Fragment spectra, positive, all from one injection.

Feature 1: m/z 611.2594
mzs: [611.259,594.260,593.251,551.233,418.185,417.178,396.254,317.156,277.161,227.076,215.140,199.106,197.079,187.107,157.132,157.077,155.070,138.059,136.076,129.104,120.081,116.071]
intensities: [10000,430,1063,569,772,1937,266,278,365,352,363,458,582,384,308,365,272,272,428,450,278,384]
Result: Neutral losses: H2O to 593.251. Low-mass fragments fit 136.076 C8H10NO+, 120.081 C8H10N+, 116.071 C5H10NO2+. Possible markers: 136.076 (tyrosine immonium). Retention time: 3.6 min.

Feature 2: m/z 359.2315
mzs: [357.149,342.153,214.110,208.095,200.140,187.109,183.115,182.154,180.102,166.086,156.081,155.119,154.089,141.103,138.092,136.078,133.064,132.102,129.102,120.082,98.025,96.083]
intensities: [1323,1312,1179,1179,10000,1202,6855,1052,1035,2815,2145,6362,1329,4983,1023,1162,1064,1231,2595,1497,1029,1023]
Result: Best ion formula, uncertain: C16H31N4O5+. This scan alone may not settle the call. Retention time: 3.4 min.

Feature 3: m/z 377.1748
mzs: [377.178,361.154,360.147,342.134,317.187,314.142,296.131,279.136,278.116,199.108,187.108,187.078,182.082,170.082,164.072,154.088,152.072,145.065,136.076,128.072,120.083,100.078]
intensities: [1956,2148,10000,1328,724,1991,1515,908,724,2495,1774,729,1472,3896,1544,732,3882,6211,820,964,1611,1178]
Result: Neutral losses: NH3 to 360.147. Low-mass fragments fit 136.076 C8H10NO+. Retention time: 3.8 min.

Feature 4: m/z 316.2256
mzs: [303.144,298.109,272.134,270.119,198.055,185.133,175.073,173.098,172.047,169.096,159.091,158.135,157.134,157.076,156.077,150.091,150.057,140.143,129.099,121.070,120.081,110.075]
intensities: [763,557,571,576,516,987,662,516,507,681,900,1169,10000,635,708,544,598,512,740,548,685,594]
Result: Best ion formula, uncertain: C15H30N3O4+. This scan alone may not settle the call. Retention time: 3.4 min.
Chance of each structure for C15H29N3O4 [M+H]+: 0.13 Leu-Ala-Leu, CC(C)CC(N)C(=O)NC(C)C(=O)NC(CC(C)C)C(=O)O; 0.07 Ala-Leu-Ile, CCC(C)C(NC(=O)C(CC(C)C)NC(=O)C(C)N)C(=O)O; 0.06 Ala-Ile-Ile, CCC(C)C(NC(=O)C(NC(=O)C(C)N)C(C)CC)C(=O)O; 0.05 Ala-Ile-Leu, CCC(C)C(NC(=O)C(C)N)C(=O)NC(CC(C)C)C(=O)O; 0.05 Ala-Leu-Leu, CC(C)CC(NC(=O)C(CC(C)C)NC(=O)C(C)N)C(=O)O; 0.64 other
Peaks: m/z 120.081 C8H10N+; m/z 140.143 C9H18N+; m/z 150.091 C9H12NO+; m/z 156.077 C6H10N3O2+; m/z 157.076 C10H9N2+; m/z 157.134 C8H17N2O+; m/z 159.091 C10H11N2+; m/z 169.096 C8H13N2O2+; m/z 185.133 C14H17+

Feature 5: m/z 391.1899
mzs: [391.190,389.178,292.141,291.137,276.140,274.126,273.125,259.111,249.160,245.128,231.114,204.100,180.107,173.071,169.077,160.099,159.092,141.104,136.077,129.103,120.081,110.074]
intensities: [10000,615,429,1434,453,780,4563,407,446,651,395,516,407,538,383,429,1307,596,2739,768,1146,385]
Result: Low-mass fragments fit 129.103 C6H13N2O+, 120.081 C8H10N+. Possible markers: 120.081 (phenylalanine immonium). Retention time: 3.4 min.

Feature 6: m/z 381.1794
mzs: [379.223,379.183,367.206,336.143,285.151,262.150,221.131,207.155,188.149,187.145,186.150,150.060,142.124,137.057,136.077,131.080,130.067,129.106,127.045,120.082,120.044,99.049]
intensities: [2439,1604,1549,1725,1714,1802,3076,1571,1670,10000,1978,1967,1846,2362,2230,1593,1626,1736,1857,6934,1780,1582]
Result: Best ion formula, uncertain: C22H25N2O4+. Retention time: 3.7 min.

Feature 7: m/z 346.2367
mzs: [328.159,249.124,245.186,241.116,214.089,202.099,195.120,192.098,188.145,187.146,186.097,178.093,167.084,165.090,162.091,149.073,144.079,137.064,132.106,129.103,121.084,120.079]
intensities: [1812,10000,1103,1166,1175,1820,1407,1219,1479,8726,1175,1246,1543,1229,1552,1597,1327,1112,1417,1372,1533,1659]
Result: Best ion formula, uncertain: C21H32NO3+. Some main peaks are unassigned, so the spectrum may be mixed. Retention time: 3.5 min.

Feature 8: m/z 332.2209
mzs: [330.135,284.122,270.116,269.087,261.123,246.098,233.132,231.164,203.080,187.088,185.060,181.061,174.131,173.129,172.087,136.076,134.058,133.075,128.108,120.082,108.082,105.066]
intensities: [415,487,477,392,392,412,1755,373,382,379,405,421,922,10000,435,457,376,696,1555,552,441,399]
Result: Best ion formula, uncertain: C20H30NO3+. Some main peaks are unassigned, so the spectrum may be mixed. Retention time: 3.4 min.

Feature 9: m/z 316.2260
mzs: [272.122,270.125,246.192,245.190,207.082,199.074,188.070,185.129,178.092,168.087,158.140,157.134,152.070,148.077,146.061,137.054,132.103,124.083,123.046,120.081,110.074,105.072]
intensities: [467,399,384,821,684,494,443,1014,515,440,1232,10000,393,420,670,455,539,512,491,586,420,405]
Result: Best ion formula, uncertain: C20H30NO2+. This scan alone may not settle the call. Some main peaks are unassigned, so the spectrum may be mixed. Retention time: 3.5 min.

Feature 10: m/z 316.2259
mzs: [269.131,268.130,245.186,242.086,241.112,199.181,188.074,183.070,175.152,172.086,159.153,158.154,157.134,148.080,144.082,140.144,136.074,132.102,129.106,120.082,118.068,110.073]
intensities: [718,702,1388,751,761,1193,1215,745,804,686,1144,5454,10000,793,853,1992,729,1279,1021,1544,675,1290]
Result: Best ion formula, uncertain: C20H30NO2+. This scan alone may not settle the call. Some main peaks are unassigned, so the spectrum may be mixed. Retention time: 3.5 min.

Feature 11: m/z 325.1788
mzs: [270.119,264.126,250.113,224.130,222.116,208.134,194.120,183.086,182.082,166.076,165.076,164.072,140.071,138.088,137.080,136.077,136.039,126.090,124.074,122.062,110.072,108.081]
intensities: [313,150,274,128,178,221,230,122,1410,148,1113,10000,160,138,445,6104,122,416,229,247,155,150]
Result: Best ion formula, uncertain: C19H26NaO3+. Another ion of the same compound would help confirm this. Some main peaks are unassigned, so the spectrum may be mixed. Retention time: 3.7 min.

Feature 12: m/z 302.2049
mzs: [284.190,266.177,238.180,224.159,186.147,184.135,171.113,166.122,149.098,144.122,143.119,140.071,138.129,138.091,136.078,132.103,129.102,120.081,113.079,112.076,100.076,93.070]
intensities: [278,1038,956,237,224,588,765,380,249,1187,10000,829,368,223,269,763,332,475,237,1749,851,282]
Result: Low-mass fragments fit 132.103 C6H14NO2+, 100.076 C5H10NO+. Retention time: 3.4 min.

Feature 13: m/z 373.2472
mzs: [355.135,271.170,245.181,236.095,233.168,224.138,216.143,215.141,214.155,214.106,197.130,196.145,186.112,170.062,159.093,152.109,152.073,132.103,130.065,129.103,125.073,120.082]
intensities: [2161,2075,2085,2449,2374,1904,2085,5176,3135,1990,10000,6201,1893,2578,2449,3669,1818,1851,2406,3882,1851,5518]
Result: Best ion formula, uncertain: C17H33N4O5+. This scan alone may not settle the call. Retention time: 3.5 min.

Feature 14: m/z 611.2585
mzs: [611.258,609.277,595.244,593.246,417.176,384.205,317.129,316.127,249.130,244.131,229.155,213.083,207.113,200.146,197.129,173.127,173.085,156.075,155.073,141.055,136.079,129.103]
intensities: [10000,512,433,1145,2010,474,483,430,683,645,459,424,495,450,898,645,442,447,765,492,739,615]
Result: Neutral losses: H2O to 593.246. Low-mass fragments fit 129.103 C6H13N2O+. Retention time: 3.5 min.

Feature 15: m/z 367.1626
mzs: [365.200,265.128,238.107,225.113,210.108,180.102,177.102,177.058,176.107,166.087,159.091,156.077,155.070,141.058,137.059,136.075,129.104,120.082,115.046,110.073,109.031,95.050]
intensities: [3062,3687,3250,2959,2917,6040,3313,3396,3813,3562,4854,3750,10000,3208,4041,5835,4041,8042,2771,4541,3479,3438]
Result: Best ion formula, uncertain: C16H28KN2O5+. Another ion of the same compound would help confirm this. Retention time: 3.5 min.
Peaks: m/z 95.050 C6H7O+; m/z 120.082 C8H10N+; m/z 136.075 C8H10NO+; m/z 137.059 C8H9O2+; m/z 155.070 C8H11O3+; m/z 159.091 C10H11N2+; m/z 166.087 C9H12NO2+; m/z 176.107 C11H14NO+; m/z 177.102 C10H13N2O+; m/z 180.102 C10H14NO2+; m/z 238.107 C12H16NO4+

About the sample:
Listed for the study as a whole: Homo sapiens, Rattus norvegicus
Mass spectrometer: maXis
Preparation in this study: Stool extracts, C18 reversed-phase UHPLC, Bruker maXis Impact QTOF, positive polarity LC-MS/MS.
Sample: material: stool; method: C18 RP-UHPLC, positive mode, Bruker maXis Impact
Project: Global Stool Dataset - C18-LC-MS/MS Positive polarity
